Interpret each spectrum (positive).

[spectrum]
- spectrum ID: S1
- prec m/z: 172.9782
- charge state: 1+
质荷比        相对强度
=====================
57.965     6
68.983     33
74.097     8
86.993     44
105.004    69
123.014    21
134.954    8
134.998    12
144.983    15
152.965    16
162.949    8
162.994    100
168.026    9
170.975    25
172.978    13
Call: Precursor loses CO to 144.983. RT = 0.6 min

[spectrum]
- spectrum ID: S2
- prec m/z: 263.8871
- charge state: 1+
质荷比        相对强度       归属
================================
64.016     100        C2H3NNa+
80.948     23
89.915     6
182.792    6
208.883    5
Call: Ion formula probably C3H4BrN3NaOS2+. (p = 0.51). RT = 0.6 min

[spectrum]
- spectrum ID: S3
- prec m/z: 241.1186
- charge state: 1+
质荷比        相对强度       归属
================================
61.004     4
63.889     4
70.066     7          C4H8N+
83.050     6          C5H7O+
84.081     5          C5H10N+
107.049    5          C7H7O+
119.957    4
123.081    6          C8H11O+
124.077    4
135.091    5          C8H11N2+
138.055    5          C7H8NO2+
149.059    7          C9H9O2+ loss of C2H8N2O2
153.103    5          C8H13N2O+ loss of C3H4O3
181.097    18         C9H13N2O2+ loss of C2H4O2
182.104    10
195.114    13         C10H15N2O2+ loss of CH2O2
199.108    14         C9H15N2O3+ loss of C2H2O
223.075    5
223.107    18
223.147    10
241.119    100        C11H17N2O4+ precursor
Call: Ion formula probably C11H17N2O4+. (p = 0.64). RT = 1.0 min.
Structure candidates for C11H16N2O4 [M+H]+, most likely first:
3-(2,4-dioxo-1,3-diazaspiro[4.5]decan-3-yl)propanoic acid, O=C(O)CCN1C(=O)NC2(CCCCC2)C1=O 0.07
Matsudipeptide A, CC1OOC(C)N2C(=O)C3CCCN3C(=O)C12 0.04
none of these 0.89

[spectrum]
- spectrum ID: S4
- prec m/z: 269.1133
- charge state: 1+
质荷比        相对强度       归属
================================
74.097     31         C4H12N+
98.060     26         C5H8NO+
105.070    21         C8H9+
107.086    28         C8H11+
109.065    20         C7H9O+
111.044    20         C6H7O2+
123.080    22         C8H11O+
124.076    31         C7H10NO+
135.081    24         C9H11O+
136.075    30         C8H10NO+
139.076    24         C8H11O2+
140.070    21         C7H10NO2+
151.076    23         C9H11O2+
152.071    23         C8H10NO2+
162.091    20
177.092    27         C11H13O2+ loss of CH4N2O3
178.086    31         C10H12NO2+ loss of C2H5NO3
180.065    22
180.102    48         C10H14NO2+ loss of C2H3NO3
206.082    29         C11H12NO3+ loss of CH5NO2
209.094    25
223.108    39         C11H15N2O3+ loss of CH2O2
224.090    41
237.122    19
251.102    71
251.139    39
252.089    24
269.113    100        C12H17N2O5+ precursor
Call: The ion is C12H17N2O5+. (p = 0.94). RT = 1.5 min.
Structure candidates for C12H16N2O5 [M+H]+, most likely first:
C=CCC1(C(C)CCC(=O)O)C(=O)NC(=O)NC1=O 0.06
C=CCC1(CCCCC(=O)O)C(=O)NC(=O)NC1=O 0.04
none of these 0.90

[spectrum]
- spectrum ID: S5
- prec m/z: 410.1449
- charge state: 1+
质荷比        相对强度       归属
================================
57.071     6          C4H9+
74.097     100        C4H12N+
147.080    6          C10H11O+
163.076    5          C10H11O2+
218.108    15
218.134    9
303.327    8
318.099    8          C16H16NO6+ loss of C3H8O3
346.092    5
392.141    8
Call: Ion formula probably C19H24NO9+. This ion alone may not settle the call. (p = 0.75). RT = 2.2 min

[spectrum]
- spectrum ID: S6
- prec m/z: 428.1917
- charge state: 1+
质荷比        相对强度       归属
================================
57.071     11         C4H9+
74.097     100
159.079    2
175.075    2
232.100    2
255.101    3
280.083    2
287.094    2
301.066    2
303.348    2
329.100    2
329.139    3
347.111    4
365.124    2
393.117    5
428.195    4          C20H30NO9+ precursor
Call: Ion formula probably C20H30NO9+. This spectrum alone may not be enough to confirm it. (p = 0.58). RT = 2.9 min

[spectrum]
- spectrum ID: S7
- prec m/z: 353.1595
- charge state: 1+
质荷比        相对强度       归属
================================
57.071     13         C4H9+
74.097     100
145.102    17         C11H13+
157.101    14         C12H13+
159.080    14         C11H11O+
159.117    13         C12H15+
161.096    17         C11H13O+
173.097    18         C12H13O+
175.075    15         C11H11O2+
185.096    15         C13H13O+
187.112    14         C13H15O+
189.090    16
199.111    14         C14H15O+
201.091    20         C13H13O2+
203.106    14         C13H15O2+
205.122    13         C13H17O2+
215.107    17         C14H15O2+
217.122    14
219.102    15         C13H15O3+
229.085    13
229.123    18         C15H17O2+
243.102    15         C15H15O3+
247.096    14         C14H15O4+
248.129    50
261.112    22
280.154    14
289.109    16
289.142    13
Call: C18H25O7+; most likely C18H24O7 as [M+H]+. No structure assigned. (p = 0.90). RT = 4.2 min

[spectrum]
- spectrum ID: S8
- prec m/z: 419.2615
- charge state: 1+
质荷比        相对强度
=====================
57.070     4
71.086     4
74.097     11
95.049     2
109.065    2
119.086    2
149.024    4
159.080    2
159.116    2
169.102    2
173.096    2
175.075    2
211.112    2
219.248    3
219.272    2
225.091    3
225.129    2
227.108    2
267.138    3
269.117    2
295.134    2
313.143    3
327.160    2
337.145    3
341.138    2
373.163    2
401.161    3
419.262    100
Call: Ion formula probably C19H40NaO8+. This ion alone may not settle the call. RT = 5.1 min

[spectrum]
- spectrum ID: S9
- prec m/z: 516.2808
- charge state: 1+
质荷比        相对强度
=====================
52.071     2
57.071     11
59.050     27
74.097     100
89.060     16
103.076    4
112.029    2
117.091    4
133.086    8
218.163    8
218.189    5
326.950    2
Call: Low-mass fragments fit 133.086 C6H13O3+, 89.060 C4H9O2+, 74.097 C4H12N+. Formula candidates: C25H42NO10+, score 0.38. RT = 5.9 min

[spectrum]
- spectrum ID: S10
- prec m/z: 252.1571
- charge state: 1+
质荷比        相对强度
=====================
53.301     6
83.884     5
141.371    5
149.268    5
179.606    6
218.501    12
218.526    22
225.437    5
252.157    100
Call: The ion is C12H23NNaO3+. This ion alone may not settle the call. RT = 6.7 min

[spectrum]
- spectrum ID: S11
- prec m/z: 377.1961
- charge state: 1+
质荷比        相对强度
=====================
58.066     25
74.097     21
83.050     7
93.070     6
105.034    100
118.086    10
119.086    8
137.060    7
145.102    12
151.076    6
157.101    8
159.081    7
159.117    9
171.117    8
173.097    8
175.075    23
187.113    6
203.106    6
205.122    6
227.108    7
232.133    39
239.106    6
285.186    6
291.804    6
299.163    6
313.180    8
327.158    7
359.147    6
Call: Ion formula probably C21H29O6+. RT = 7.0 min

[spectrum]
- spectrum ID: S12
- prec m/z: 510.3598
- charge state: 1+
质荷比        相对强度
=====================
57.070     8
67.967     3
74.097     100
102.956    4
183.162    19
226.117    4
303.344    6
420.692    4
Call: Low-mass fragments fit 74.097 C4H12N+, 57.070 C4H9+. RT = 8.9 min

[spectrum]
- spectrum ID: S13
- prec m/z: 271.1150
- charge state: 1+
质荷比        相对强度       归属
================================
53.039     6          C4H5+
91.054     19         C7H7+
95.049     11         C6H7O+
105.070    9          C8H9+
111.027    74         C6H7S+
119.086    7          C9H11+
123.027    11         C7H7S+
129.070    9          C10H9+
131.086    37         C10H11+
132.093    10
133.101    5          C10H13+
137.005    7          C7H5OS+
139.021    100        C7H7OS+
147.080    7          C10H11O+
169.102    5          C13H13+
173.096    6          C12H13O+ loss of C5H6S
179.052    13         C10H11OS+ loss of C7H8
183.117    6          C14H15+ loss of C3H4OS
187.113    5          C13H15O+ loss of C4H4S
197.132    6
211.112    7          C15H15O+ loss of C2H4S
211.147    8
225.164    7
239.089    11         C16H15S+ loss of CH4O
243.174    12
253.104    10
254.111    11
271.112    24
Call: C17H19OS+; most likely C17H18OS as [M+H]+. No structure assigned. (p = 0.75). RT = 9.5 min

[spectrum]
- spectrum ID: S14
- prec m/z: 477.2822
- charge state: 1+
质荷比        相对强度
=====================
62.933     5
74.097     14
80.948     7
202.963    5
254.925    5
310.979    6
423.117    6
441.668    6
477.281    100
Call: The ion is C25H42NaO7+. This ion alone may not settle the call. RT = 10.4 min

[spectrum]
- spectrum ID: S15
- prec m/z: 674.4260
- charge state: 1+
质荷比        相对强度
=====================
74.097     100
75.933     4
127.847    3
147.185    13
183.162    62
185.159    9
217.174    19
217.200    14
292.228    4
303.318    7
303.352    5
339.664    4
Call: Low-mass fragments fit 74.097 C4H12N+. Formula candidates: C38H60NO9+, score 0.40. RT = 11.3 min

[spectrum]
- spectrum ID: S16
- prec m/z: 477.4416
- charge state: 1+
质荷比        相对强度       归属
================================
67.055     3
74.097     6          C4H12N+
75.875     2
80.948     3
93.071     3
95.086     5          C7H11+
196.170    100        C12H22NO+
213.196    18         C12H25N2O+
219.768    10
312.100    3
424.824    2
Call: Ion formula probably C30H57N2O2+. (p = 0.84). RT = 11.4 min

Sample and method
Source given for the study: environmental samples
Instrument: Q Exactive
Setting: CTD cast seawater
Method: LC-MS/MS positive mode, Q Exactive
Material: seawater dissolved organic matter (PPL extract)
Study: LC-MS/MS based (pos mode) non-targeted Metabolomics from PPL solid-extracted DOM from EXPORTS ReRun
